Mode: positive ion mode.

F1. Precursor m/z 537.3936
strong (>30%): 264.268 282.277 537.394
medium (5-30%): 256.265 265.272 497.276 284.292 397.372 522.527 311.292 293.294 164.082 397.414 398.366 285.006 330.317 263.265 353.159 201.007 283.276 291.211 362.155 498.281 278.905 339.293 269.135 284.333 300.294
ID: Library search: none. Formula candidates: C27H57N2O6S+ 0.08. RT = 9.0 min

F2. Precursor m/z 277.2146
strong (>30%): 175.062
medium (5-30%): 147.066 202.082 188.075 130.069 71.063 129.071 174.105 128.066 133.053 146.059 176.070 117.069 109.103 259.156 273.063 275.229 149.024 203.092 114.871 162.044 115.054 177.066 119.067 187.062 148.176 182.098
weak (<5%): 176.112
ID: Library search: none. No formula scored well. RT = 8.4 min

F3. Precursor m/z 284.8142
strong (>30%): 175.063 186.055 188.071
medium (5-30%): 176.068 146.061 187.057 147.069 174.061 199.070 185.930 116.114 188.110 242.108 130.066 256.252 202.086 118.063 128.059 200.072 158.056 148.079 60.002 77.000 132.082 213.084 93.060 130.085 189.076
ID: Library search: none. No formula scored well. RT = 9.5 min

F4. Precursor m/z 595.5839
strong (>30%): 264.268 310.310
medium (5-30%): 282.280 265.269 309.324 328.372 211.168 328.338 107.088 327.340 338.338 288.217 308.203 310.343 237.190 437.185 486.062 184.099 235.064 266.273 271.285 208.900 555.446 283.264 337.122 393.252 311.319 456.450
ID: Ion formula probably C38H76NO3+. The selected precursor is its M+1 isotope peak. RT = 10.6 min

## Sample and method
Organism listed for the study: Homo sapiens
Mass spectrometer: maXis
Study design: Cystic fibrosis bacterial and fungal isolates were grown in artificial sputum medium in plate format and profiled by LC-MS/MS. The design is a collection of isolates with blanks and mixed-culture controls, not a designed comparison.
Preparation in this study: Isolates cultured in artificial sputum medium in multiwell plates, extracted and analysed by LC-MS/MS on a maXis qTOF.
Medium: artificial sputum medium
Material: culture
Title: CF Strains ASM Media
Tags: Cystic Fibrosis, isolates, pathogen
